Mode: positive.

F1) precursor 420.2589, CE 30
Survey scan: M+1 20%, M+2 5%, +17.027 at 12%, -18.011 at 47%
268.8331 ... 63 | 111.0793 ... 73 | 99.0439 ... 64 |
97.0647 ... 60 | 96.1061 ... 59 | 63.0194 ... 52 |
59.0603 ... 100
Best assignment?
Best ion formula, uncertain: C20H38NO8+. This scan alone may not settle the call. Eluted at 6.3 min.

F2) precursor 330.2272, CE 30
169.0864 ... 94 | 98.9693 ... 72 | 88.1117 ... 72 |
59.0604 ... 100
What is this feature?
Best ion formula, uncertain: C17H32NO5+. Much of the strong signal is not assigned to this ion. The spectrum may be mixed. Eluted at 6.2 min.

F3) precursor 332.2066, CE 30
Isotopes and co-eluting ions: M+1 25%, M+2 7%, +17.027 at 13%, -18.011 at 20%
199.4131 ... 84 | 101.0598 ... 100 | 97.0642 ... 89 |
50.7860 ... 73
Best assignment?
Best ion formula, uncertain: C16H30NO6+. This scan alone may not settle the call. Estimated probability 0.71. Eluted at 6.3 min.
Peaks: 101.0598 C5H9O2+; 97.0642 C6H9O+

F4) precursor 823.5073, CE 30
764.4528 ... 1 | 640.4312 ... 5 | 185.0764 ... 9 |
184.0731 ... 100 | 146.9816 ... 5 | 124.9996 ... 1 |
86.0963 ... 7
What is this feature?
Composition C46H74NNaO8P+; not identified further. What was isolated is the M+1 isotope of that ion. Estimated probability 0.96. The spectrum may be mixed. Eluted at 6.3 min.

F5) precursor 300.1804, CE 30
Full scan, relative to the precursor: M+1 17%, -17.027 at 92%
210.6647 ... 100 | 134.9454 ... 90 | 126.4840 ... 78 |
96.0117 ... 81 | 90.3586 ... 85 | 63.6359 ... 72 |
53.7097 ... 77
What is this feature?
Best ion formula, uncertain: C15H26NO5+. This scan alone may not settle the call. Much of the strong signal is not assigned to this ion. Eluted at 6.3 min.

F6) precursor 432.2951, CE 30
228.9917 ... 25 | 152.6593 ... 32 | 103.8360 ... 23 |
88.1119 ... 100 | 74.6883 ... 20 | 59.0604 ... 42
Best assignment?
Best ion formula, uncertain: C22H42NO7+. This scan alone may not settle the call. Much of the strong signal is not assigned to this ion. The spectrum may be mixed. Eluted at 6.3 min.

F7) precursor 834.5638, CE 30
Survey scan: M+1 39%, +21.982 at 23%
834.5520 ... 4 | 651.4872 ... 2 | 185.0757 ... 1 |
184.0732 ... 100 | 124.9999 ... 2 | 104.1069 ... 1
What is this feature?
Best ion formula, uncertain: C47H81NO9P+. Estimated probability 0.68. Eluted at 6.3 min.
Peaks: 184.0732 C5H15NO4P+

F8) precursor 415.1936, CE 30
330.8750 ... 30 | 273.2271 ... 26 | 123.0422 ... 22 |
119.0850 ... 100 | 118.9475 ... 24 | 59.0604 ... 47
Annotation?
Best ion formula, uncertain: C18H32NaO9+. Another ion of the same compound would help confirm this. Much of the strong signal is not assigned to this ion. The spectrum may be mixed. Eluted at 6.3 min.

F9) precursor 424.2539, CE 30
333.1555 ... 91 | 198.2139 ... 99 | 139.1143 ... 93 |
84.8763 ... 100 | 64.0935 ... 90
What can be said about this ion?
Best ion formula, uncertain: C19H38NO9+. Another ion of the same compound would help confirm this. Much of the strong signal is not assigned to this ion. The spectrum may be mixed. Eluted at 6.3 min.

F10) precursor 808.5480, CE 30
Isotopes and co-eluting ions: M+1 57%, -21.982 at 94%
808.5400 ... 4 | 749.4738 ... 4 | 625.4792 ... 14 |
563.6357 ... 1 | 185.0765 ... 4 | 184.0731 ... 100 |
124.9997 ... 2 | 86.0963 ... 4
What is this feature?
Best ion formula, uncertain: C45H79NO9P+. Eluted at 6.3 min.
Peaks: 808.5400 C45H79NO9P+ (precursor); 625.4792 C33H70O8P+ (loss of C12H9NO); 184.0731 C5H15NO4P+; 86.0963 C5H12N+

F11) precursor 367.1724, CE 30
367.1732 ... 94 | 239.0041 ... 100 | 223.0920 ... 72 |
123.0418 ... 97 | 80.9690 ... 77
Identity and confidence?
Composition C17H28NaO7+; not identified further. Another ion of the same compound would help confirm this. The spectrum may be mixed. Eluted at 6.3 min.

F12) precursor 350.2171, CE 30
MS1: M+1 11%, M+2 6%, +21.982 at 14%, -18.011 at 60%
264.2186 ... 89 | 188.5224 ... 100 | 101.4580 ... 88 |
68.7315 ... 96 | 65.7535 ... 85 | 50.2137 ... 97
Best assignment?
Best ion formula, uncertain: C16H32NO7+. Another ion of the same compound would help confirm this. Much of the strong signal is not assigned to this ion. Eluted at 6.3 min.

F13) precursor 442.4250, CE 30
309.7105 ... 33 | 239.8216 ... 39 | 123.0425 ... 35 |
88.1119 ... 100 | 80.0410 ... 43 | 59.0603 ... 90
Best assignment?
Best ion formula, uncertain: C27H56NO3+. Much of the strong signal is not assigned to this ion. The spectrum may be mixed. Eluted at 6.3 min.

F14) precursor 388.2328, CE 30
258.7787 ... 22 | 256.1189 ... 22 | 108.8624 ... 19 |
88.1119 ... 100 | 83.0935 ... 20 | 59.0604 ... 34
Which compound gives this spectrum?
Best ion formula, uncertain: C19H34NO7+. Another ion of the same compound would help confirm this. The spectrum may be mixed. Eluted at 6.3 min.

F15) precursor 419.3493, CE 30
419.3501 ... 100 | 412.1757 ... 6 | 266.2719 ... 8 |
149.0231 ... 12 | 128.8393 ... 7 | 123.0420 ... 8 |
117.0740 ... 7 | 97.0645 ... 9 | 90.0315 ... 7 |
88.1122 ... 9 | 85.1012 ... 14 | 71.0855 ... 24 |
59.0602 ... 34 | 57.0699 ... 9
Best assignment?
Ranked ion formulas (unconfirmed): C23H43N6O+ 0.53. Top candidate: [M+H]+ of C23H42N6O. Assuming C23H43N6O+: peaks explained: 97.0645 C6H9O+, 88.1122 C5H14N+, 85.1012 C6H13+, 71.0855 C5H11+, 59.0602 C2H7N2+, 57.0699 C4H9+. The spectrum may be mixed. Eluted at 6.3 min.

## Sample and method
Sample origin: Caenorhabditis elegans
Acquired on: Thermo Orbitrap ID-X Tribrid
Medium: NGM plates with OP50, 51 mM NaCl
Method: positive mode lipidomics, C18
Time: day 1 adult
Material: whole worms (day 1 adults)
Genotype: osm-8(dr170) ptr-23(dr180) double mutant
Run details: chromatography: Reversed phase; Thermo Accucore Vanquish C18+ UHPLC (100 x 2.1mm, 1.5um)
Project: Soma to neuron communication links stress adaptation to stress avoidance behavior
